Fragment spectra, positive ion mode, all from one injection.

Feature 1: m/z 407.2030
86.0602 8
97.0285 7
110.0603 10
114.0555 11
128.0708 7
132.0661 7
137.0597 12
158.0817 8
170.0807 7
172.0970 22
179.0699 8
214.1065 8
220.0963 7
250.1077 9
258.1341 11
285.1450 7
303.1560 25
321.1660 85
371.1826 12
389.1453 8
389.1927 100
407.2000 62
Losses from the precursor: H2O to 389.1927, 2 H2O to 371.1826. Formula candidates: C17H31N2O9+ (score 0.79, explains 82%). The first would be C17H30N2O9 as [M+H]+. Under C17H31N2O9+: assigned ions: 389.1927 C17H29N2O8+, 371.1826 C17H27N2O7+, 321.1660 C13H25N2O7+, 303.1560 C13H23N2O6+, 285.1450 C13H21N2O5+, 258.1341 C12H20NO5+, 220.0963 C12H14NO3+, 179.0699 C10H11O3+, 172.0970 C8H14NO3+, 170.0807 C8H12NO3+, 158.0817 C7H12NO3+, 137.0597 C8H9O2+, 132.0661 C5H10NO3+, 128.0708 C6H10NO2+, 114.0555 C5H8NO2+, 110.0603 C6H8NO+, 97.0285 C5H5O2+, 86.0602 C4H8NO+. It comes off at 0.7 min.

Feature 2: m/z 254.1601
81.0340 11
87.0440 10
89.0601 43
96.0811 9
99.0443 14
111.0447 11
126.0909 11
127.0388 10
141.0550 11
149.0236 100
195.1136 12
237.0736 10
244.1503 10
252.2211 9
Best ion formula, uncertain: C10H24NO6+. This spectrum alone may not be enough to confirm it. It comes off at 0.7 min.

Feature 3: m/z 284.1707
89.0598 42 C4H9O2+
97.0287 100 C5H5O2+
99.0438 21 C5H7O2+
105.0698 24 C8H9+
107.0703 96 C4H11O3+
111.0442 39 C6H7O2+
115.0393 25 C5H7O3+
127.0390 72 C6H7O3+
129.0540 23 C6H9O3+
155.0640 32
171.0655 62 C8H11O4+
197.1918 21
199.0599 72
213.0757 38
222.1605 43
231.0862 28
249.0963 31
266.1402 27
Best ion formula, uncertain: C11H26NO7+. This ion alone may not settle the call. It comes off at 0.9 min.

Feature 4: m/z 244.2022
83.0857 3
100.0758 2
100.1122 87 C6H14N+
111.0441 2
117.1388 5 C6H17N2+
128.0707 4 C6H10NO2+
139.0867 1
209.1651 30 C12H21N2O+ loss of H2O + NH3
210.1489 1
227.1757 22 C12H23N2O2+ loss of NH3
244.2023 100 C12H26N3O2+ precursor
Tentatively N'-(6-aminohexyl)hexanediamide, NCCCCCCNC(=O)CCCCC(N)=O (C12H25N3O2, [M+H]+). It comes off at 1.1 min.
Possible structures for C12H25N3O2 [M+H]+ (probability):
N'-(6-aminohexyl)hexanediamide, NCCCCCCNC(=O)CCCCC(N)=O (52%)
other (48%)

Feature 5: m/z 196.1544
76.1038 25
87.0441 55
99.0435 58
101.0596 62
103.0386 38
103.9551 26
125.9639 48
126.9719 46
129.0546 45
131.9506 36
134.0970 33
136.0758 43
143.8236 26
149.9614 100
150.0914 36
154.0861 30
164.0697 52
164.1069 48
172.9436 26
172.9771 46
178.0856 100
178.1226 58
Best ion formula, uncertain: C8H22NO4+. A better scan would help confirm this. It comes off at 1.1 min.

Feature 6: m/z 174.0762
82.0289 2
83.0131 2
86.0602 3
88.0759 3
96.0445 7 C5H6NO+ loss of C2H6O3
100.0394 42 C4H6NO2+ loss of C3H6O2
114.0550 10 C5H8NO2+ loss of C2H4O2
118.0499 3
128.0707 14 C6H10NO2+ loss of CH2O2
132.0656 100 C5H10NO3+ loss of C2H2O
142.0500 37 C6H8NO3+ loss of CH4O
156.0657 8 C7H10NO3+ loss of H2O
174.0767 8 C7H12NO4+ precursor
C7H12NO4+; most likely C7H11NO4 as [M+H]+. No structure assigned. It comes off at 1.5 min.

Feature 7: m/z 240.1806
89.0598 44 C4H9O2+
98.0964 1
107.0704 4 C4H11O3+ (*OCCOCCO)
126.0915 2
133.0860 28
151.0967 5 C6H15O4+ (*OCCOCCOCCO)
177.1124 6 C8H17O4+ loss of C2H9NO
180.1384 2
195.1228 100 C8H19O5+ loss of C2H7N
222.1497 1
Likely 3,6,9,12-Tetraoxatetradecan-1-ol, CCOCCOCCOCCOCCO (C10H22O5, [M+NH4]+). It comes off at 1.8 min.
Possible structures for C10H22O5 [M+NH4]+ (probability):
3,6,9,12-Tetraoxatetradecan-1-ol, CCOCCOCCOCCOCCO (73%)
other (27%)

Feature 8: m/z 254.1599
75.0443 8 C3H7O2+
87.0442 32 C4H7O2+
89.0598 43 C4H9O2+
103.0391 27 C4H7O3+
103.0752 10 C5H11O2+
107.0701 18 C4H11O3+
113.0596 6 C6H9O2+
131.0706 6 C6H11O3+
149.0235 94
149.0602 5
163.0967 87 C7H15O4+ loss of C3H9NO2
164.1071 7 C10H14NO+ loss of H10O5
190.0861 5
191.0917 31 C8H15O5+ loss of C2H9NO
192.1014 7
194.1180 8
209.1021 100 C8H17O6+ loss of C2H7N
209.1289 7
218.0805 7
236.0916 36
236.1285 16
237.1255 7
Best ion formula, uncertain: C10H24NO6+. It comes off at 1.9 min.

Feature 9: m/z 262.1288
95.0492 8 C6H7O+
98.0601 9 C5H8NO+
100.0756 10 C5H10NO+
102.0550 16 C4H8NO2+
123.0804 25 C8H11O+
124.0762 9 C7H10NO+
126.0551 100 C6H8NO2+
144.0657 10 C6H10NO3+
152.0708 45 C8H10NO2+
153.0548 9 C8H9O3+
162.0762 10 C6H12NO4+
166.0866 14 C9H12NO2+ loss of C2H8O4
167.0707 9 C9H11O3+ loss of C2H9NO3
168.0656 50 C8H10NO3+ loss of C3H10O3
170.0816 9 C8H12NO3+ loss of C3H8O3
182.0813 9 C9H12NO3+ loss of C2H8O3
184.0971 28 C9H14NO3+ loss of C2H6O3
186.0760 17 C8H12NO4+ loss of C3H8O2
188.0923 12 C8H14NO4+ loss of C3H6O2
220.1183 32 C9H18NO5+ loss of C2H2O
226.1072 39 C11H16NO4+ loss of 2 H2O
244.1350 10
C11H20NO6+; most likely C11H19NO6 as [M+H]+. No structure assigned. It comes off at 2.3 min.

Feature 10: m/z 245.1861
79.0545 2
83.0491 2
96.0808 6 C6H10N+
97.0650 2
100.0758 17 C5H10NO+
100.1122 15 C6H14N+
111.0439 2
114.0915 54 C6H12NO+
115.0756 2
132.1021 17 C6H14NO2+
153.0548 2
182.0814 1
192.1026 2
200.0918 1
209.1656 5 C12H21N2O+ loss of 2 H2O
210.1502 1
221.9305 1
227.1401 2
227.1755 13 C12H23N2O2+ loss of H2O
228.1252 2
228.1598 67 C12H22NO3+ loss of NH3
245.1864 100 C12H25N2O3+ precursor
Tentatively N-(6-aminohexanoyl)-6-aminohexanoic acid, NCCCCCC(=O)NCCCCCC(=O)O or a related isomer (C12H24N2O3, [M+H]+). It comes off at 2.3 min.
Possible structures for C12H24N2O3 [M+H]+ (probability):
N-(6-aminohexanoyl)-6-aminohexanoic acid, NCCCCCC(=O)NCCCCCC(=O)O (37%)
other (63%)

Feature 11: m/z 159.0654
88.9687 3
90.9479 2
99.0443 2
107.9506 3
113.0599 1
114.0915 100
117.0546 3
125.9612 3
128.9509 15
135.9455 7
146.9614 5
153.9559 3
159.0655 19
Composition C7H11O4+; not identified further. A better scan would help confirm this. Much of the strong signal is not assigned to this ion. It comes off at 2.7 min.

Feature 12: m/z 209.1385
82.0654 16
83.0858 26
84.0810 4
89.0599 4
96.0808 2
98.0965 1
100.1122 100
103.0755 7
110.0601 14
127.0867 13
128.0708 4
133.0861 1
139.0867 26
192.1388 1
Composition C9H21O5+; not identified further. Much of the strong signal is not assigned to this ion. It comes off at 3.0 min.

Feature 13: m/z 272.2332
83.0856 1
100.1120 51 C6H14N+
117.1386 1
209.1648 29 C12H21N2O+ loss of C2H9NO
227.1754 100 C12H23N2O2+ loss of C2H7N
Best ion formula, uncertain: C14H30N3O2+. A better scan would help confirm this. It comes off at 3.0 min.

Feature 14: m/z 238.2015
86.0604 2
87.0443 100 C4H7O2+
88.0476 63
89.0599 6 C4H9O2+
95.0857 4 C7H11+
115.0756 12 C6H11O2+
117.0911 18 C6H13O2+
126.0915 2
133.0860 8
135.1020 3
152.1074 2
178.0857 2
192.1024 2
193.1436 16 C9H21O4+ loss of C2H7N
202.1226 2
203.1280 3
220.0605 2
220.0973 5
220.1335 9
220.1704 2
221.1384 2
238.2015 2 C11H28NO4+ precursor
C11H28NO4+; most likely C11H24O4 as [M+NH4]+. No structure assigned. A better scan would help confirm this. It comes off at 3.3 min.

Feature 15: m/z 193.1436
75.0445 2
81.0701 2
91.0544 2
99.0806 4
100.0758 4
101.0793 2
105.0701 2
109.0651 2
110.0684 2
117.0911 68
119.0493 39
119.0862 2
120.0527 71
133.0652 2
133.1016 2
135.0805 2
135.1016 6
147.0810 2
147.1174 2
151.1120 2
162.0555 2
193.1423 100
C9H21O4+; most likely C9H20O4 as [M+H]+. No structure assigned. It comes off at 3.3 min.

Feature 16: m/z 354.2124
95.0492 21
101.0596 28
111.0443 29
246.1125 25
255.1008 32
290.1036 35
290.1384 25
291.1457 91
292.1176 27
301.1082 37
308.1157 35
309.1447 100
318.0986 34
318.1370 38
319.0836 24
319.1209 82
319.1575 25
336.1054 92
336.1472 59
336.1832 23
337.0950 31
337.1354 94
C15H32NO8+; most likely C15H28O8 as [M+NH4]+. No structure assigned. It comes off at 3.4 min.

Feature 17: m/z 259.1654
79.0545 2
83.0858 3
96.0809 8 C6H10N+
97.0649 3
100.1122 2
101.0599 13 C5H9O2+
114.0552 6 C5H8NO2+
114.0915 100 C6H12NO+
128.1071 4
129.0547 13 C6H9O3+
129.0911 9 C7H13O2+
131.1180 3
146.1177 21 C7H16NO2+
182.1177 2
210.1128 11 C11H16NO3+ loss of CH7NO
213.1599 10 C11H21N2O2+ loss of CH2O2
227.1393 24 C11H19N2O3+ loss of CH4O
227.1729 3
228.1234 10 C11H18NO4+ loss of CH5N
241.1550 8 C12H21N2O3+ loss of H2O
242.1753 43
259.1665 7 C12H23N2O4+ precursor
C12H23N2O4+; most likely C12H22N2O4 as [M+H]+. No structure assigned. Class: Fatty Acyls. It comes off at 3.4 min.

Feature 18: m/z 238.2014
87.0441 21 C4H7O2+
89.0597 16 C4H9O2+
93.0698 7 C7H9+
101.0598 37 C5H9O2+
103.0754 13 C5H11O2+
115.0389 16
115.0756 18 C6H11O2+
117.0911 100 C6H13O2+
133.0864 6
145.0499 12
159.0649 7
175.1332 14 C9H19O3+ loss of C2H9NO
178.0858 10
192.1024 12
193.1438 80 C9H21O4+ loss of C2H7N
206.0815 12
210.1129 8
220.0607 17
220.0967 39
220.1319 26
220.1688 7
221.0669 15
C11H28NO4+; most likely C11H24O4 as [M+NH4]+. No structure assigned. A better scan would help confirm this. It comes off at 3.4 min.

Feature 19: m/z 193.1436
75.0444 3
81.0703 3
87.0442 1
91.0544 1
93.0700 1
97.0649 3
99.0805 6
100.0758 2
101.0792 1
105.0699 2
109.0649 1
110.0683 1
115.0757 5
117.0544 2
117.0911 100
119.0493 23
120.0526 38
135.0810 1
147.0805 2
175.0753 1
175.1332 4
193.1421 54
Small ions: 117.0911 C6H13O2+. It comes off at 3.4 min.

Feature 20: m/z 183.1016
81.0701 15 C6H9+
93.0701 26 C7H9+ loss of C3H6O3
95.0492 11 C6H7O+ loss of C4H8O2
95.0857 38 C7H11+ loss of C3H4O3
97.0649 29 C6H9O+ loss of C4H6O2
99.0442 100 C5H7O2+ loss of C5H8O
109.0650 11 C7H9O+ loss of C3H6O2
109.1013 15 C8H13+ loss of C2H2O3
113.9638 70
119.0857 23 C9H11+ loss of CH2O2 + H2O
123.0805 69 C8H11O+ loss of C2H4O2
125.0599 62 C7H9O2+ loss of C3H6O
127.0755 19 C7H11O2+ loss of C3H4O
131.9744 23
137.0962 50 C9H13O+ loss of CH2O2
141.0913 13 C8H13O2+ loss of C2H2O
141.9587 16
147.0806 33 C10H11O+ loss of 2 H2O
155.1068 29 C9H15O2+ loss of CO
159.9695 12
165.0912 94 C10H13O2+ loss of H2O
183.1017 65 C10H15O3+ precursor
C10H15O3+; most likely C10H14O3 as [M+H]+. No structure assigned. It comes off at 3.5 min.

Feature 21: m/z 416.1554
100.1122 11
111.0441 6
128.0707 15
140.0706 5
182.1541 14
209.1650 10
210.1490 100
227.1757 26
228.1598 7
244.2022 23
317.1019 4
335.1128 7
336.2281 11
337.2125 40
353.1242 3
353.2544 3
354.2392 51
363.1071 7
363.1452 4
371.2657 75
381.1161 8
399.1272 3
Best ion formula, uncertain: C18H26NO10+. Much of the strong signal is not assigned to this ion. It comes off at 3.5 min.

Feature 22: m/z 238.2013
84.0809 3
87.0439 3
89.0598 3
99.0439 5 C5H7O2+
99.0806 4
100.0473 3
107.0702 3
115.0751 3
117.0911 94 C6H13O2+
122.0602 38
124.0755 4
135.1014 4
140.0702 3
175.1333 13 C9H19O3+ loss of C2H9NO
179.1072 3
192.1012 4
193.1436 100 C9H21O4+ loss of C2H7N
203.0918 8
206.0802 4
220.0969 12
220.1333 5
238.2009 7 C11H28NO4+ precursor
C11H28NO4+; most likely C11H24O4 as [M+NH4]+. No structure assigned. It comes off at 3.5 min.

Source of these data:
Source given for the study: environmental samples
Acquired on: Q Exactive
This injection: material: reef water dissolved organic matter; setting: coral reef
Dataset: Moorea2021 Diel PearlJam Recharge
